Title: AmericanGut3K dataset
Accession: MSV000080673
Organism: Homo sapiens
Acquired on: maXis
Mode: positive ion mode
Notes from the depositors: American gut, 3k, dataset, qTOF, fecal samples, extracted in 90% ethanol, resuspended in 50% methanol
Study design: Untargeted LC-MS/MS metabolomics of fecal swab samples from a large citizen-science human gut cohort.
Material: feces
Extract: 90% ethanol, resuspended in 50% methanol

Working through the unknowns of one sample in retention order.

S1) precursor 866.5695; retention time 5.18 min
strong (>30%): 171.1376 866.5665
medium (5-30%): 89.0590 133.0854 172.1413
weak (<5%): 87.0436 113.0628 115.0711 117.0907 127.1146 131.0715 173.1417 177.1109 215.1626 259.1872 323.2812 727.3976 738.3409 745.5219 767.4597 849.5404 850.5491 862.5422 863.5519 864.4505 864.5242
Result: [M+NH4]+ of C40H80O18, probably CCCCCCCC(=O)OCCOCCOCCOCCOCCOCCOCCOCCOCCOCCOCCOCCOCCOCCOCCOCCO. Likely class: Fatty Acyls. Estimated probability 0.72.
Candidates for C40H80O18 [M+NH4]+, with the chance of each: CCCCCCCC(=O)OCCOCCOCCOCCOCCOCCOCCOCCOCCOCCOCCOCCOCCOCCOCCOCCO 0.72 | not listed 0.28
Peaks: 89.0590 C4H9O2+ | 133.0854 C6H13O3+ | 171.1376 C10H19O2+ | 866.5665 precursor

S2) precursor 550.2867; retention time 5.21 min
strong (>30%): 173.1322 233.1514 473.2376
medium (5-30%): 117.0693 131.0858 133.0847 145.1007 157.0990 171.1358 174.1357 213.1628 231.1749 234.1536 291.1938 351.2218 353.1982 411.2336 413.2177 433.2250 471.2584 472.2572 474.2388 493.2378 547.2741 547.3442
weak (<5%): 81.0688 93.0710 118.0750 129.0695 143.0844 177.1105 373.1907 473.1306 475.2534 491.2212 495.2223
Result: Ion formula probably C25H44NO12+. This scan alone may not settle the call. Estimated probability 0.80.
Peaks: 117.0693 C9H9+ | 131.0858 C10H11+ | 133.0847 C6H13O3+ | 143.0844 C11H11+ | 145.1007 C11H13+ | 173.1322 C13H17+ | 213.1628 C16H21+ | 231.1749 C16H23O+ | 291.1938 C18H27O3+ | 413.2177 C21H33O8+ | 433.2250 C17H37O12+ | 471.2584 C24H39O9+ (loss of CH5NO3) | 473.2376 C23H37O10+ (loss of C2H7NO2)

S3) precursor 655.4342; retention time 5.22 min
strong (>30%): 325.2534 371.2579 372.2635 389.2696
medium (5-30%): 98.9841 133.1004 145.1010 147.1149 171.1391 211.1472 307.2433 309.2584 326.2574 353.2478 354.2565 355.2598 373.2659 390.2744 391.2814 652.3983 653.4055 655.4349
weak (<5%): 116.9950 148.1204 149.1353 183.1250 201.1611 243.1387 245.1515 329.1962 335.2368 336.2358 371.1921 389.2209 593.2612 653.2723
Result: Small ions: 145.1010 C11H13+, 133.1004 C10H13+.

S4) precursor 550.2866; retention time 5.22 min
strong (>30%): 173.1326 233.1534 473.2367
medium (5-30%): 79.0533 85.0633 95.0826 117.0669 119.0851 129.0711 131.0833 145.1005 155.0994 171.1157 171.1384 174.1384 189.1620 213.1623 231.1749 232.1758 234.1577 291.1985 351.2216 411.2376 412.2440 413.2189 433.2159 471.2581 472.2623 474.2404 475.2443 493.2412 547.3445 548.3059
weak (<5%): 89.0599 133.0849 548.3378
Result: Ion formula probably C25H44NO12+. This scan alone may not settle the call. Estimated probability 0.80.
Peaks: 79.0533 C6H7+ | 89.0599 C4H9O2+ | 119.0851 C9H11+ | 145.1005 C11H13+ | 171.1157 C13H15+ | 171.1384 C10H19O2+ | 173.1326 C13H17+ | 213.1623 C16H21+ | 231.1749 C16H23O+ | 233.1534 C15H21O2+ | 291.1985 C21H25N+• | 411.2376 C22H35O7+ | 413.2189 C24H31NO5+• | 471.2581 C24H39O9+ (loss of CH5NO3) | 473.2367 C23H37O10+ (loss of C2H7NO2)

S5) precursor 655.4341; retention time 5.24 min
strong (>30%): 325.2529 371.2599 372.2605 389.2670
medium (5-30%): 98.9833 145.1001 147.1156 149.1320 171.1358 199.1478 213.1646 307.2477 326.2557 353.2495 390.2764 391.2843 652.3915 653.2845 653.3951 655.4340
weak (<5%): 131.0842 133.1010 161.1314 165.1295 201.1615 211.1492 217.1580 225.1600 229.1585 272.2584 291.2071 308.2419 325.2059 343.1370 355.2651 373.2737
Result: Small ions: 149.1320 C11H17+, 145.1001 C11H13+.

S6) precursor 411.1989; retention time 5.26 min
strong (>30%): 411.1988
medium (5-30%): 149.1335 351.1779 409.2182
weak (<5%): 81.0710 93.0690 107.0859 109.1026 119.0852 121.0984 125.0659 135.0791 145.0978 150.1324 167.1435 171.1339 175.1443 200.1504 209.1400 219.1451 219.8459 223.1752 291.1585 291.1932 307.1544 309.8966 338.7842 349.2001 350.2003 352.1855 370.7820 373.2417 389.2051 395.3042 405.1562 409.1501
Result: Likely formula C19H32O8 ([M+Na]+, ion C19H32NaO8+).

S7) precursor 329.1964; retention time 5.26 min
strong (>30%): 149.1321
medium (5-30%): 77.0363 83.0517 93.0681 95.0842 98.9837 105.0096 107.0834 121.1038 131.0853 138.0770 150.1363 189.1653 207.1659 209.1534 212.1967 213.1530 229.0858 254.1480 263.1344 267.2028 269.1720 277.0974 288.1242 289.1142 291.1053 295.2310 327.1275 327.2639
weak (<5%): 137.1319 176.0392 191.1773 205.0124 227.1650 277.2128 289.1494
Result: Likely formula C17H28O6 ([M+H]+, ion C17H29O6+). Estimated probability 0.71.
Peaks: 131.0853 C10H11+ | 137.1319 C10H17+ | 149.1321 C11H17+ | 209.1534 C13H21O2+ | 227.1650 C13H23O3+

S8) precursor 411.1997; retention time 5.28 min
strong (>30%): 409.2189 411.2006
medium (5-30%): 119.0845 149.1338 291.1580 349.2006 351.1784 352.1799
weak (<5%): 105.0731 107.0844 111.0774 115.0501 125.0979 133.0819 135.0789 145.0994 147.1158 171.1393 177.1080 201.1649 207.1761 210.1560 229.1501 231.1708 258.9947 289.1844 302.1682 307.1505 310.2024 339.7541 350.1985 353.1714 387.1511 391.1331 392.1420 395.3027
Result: Ion formula probably C19H32NaO8+. This scan alone may not settle the call.

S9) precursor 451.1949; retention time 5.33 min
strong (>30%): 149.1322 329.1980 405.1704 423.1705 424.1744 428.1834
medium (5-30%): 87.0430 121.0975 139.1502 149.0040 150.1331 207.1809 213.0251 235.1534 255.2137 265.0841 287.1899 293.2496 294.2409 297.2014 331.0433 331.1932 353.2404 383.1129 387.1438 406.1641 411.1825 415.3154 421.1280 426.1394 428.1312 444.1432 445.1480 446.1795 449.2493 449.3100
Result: Ion formula probably C24H32FO5S+. Much of the strong signal is not assigned to this ion.

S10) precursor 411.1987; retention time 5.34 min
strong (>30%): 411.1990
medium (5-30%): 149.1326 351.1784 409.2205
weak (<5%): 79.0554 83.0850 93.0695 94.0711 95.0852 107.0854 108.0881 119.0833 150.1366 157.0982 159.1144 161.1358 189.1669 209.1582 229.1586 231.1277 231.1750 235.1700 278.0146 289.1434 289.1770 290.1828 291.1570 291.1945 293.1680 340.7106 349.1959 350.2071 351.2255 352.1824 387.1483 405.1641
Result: Likely formula C19H32O8 ([M+Na]+, ion C19H32NaO8+). Likely class: Carboxylic acids and derivatives. Estimated probability 0.95.
Peaks: 93.0695 C7H9+ | 95.0852 C7H11+ | 107.0854 C8H11+ | 149.1326 C11H17+ | 229.1586 C16H21O+ | 231.1750 C16H23O+ | 235.1700 C15H23O2+ | 289.1770 C16H26NaO3+ | 291.1945 C18H27O3+ | 349.1959 C18H30NaO5+ (loss of CH2O3) | 411.1990 precursor

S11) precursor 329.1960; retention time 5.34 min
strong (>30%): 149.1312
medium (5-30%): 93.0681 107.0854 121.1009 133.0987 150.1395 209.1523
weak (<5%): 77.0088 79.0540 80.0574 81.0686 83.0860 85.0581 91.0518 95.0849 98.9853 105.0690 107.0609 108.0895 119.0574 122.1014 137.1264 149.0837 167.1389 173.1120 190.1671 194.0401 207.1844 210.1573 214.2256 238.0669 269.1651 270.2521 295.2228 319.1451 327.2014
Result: Likely formula C17H28O6 ([M+H]+, ion C17H29O6+). This scan alone may not settle the call. Estimated probability 0.75.
Peaks: 107.0854 C8H11+ | 121.1009 C9H13+ | 149.1312 C11H17+ | 209.1523 C13H21O2+

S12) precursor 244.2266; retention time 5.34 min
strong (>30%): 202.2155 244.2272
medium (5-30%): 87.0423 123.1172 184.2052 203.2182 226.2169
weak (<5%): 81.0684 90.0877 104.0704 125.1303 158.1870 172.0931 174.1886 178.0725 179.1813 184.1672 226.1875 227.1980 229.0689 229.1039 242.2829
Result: Likely formula C14H29NO2 ([M+H]+, ion C14H30NO2+). This scan alone may not settle the call. Estimated probability 0.84.
Candidates for C14H29NO2 [M+H]+, with the chance of each: N-lauroylethanolamine, CCCCCCCCCCCC(=O)NCCO 0.34 | not listed 0.66
Peaks: 123.1172 C9H15+ | 184.2052 C12H26N+ (loss of C2H4O2) | 202.2155 C12H28NO+ (loss of C2H2O) | 226.2169 C14H28NO+ (loss of H2O) | 244.2272 precursor

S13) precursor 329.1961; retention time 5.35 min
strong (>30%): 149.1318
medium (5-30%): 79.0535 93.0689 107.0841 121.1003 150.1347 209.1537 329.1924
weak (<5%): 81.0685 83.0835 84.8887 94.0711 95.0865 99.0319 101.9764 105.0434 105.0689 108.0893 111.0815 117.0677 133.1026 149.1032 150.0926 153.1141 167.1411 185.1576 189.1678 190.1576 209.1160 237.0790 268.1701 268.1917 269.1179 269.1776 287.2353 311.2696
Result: Likely formula C17H28O6 ([M+H]+, ion C17H29O6+). Likely class: Carboxylic acids and derivatives. Estimated probability 0.88.
Peaks: 79.0535 C6H7+ | 93.0689 C7H9+ | 121.1003 C9H13+ | 149.1318 C11H17+ | 209.1537 C13H21O2+ | 329.1924 precursor

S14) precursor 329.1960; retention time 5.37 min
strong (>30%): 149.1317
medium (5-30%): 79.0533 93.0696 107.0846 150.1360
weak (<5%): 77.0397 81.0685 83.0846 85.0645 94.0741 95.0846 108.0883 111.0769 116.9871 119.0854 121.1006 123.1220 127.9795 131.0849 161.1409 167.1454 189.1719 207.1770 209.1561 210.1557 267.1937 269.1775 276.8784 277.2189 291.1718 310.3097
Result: Likely formula C17H28O6 ([M+H]+, ion C17H29O6+). Likely class: Carboxylic acids and derivatives. Estimated probability 0.89.
Peaks: 79.0533 C6H7+ | 93.0696 C7H9+ | 107.0846 C8H11+ | 121.1006 C9H13+ | 149.1317 C11H17+

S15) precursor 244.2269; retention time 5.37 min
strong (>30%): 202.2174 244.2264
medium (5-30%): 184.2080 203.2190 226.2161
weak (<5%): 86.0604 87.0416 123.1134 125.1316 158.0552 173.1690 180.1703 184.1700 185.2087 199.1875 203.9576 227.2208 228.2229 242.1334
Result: Likely formula C14H29NO2 ([M+H]+, ion C14H30NO2+). This scan alone may not settle the call. Estimated probability 0.84.
Candidates for C14H29NO2 [M+H]+, with the chance of each: N-lauroylethanolamine, CCCCCCCCCCCC(=O)NCCO 0.34 | not listed 0.66
Peaks: 202.2174 C12H28NO+ (loss of C2H2O) | 226.2161 C14H28NO+ (loss of H2O) | 244.2264 precursor

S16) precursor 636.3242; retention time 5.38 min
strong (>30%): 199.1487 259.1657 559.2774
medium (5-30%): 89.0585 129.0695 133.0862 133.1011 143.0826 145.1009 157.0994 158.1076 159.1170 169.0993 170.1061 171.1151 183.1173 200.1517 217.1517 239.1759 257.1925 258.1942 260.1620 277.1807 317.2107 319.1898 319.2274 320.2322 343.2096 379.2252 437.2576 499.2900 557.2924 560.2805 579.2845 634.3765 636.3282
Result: Small ions: 159.1170 C12H15+, 145.1009 C11H13+, 133.1011 C10H13+, 133.0862 C6H13O3+, 129.0695 C10H9+, 89.0585 C4H9O2+.
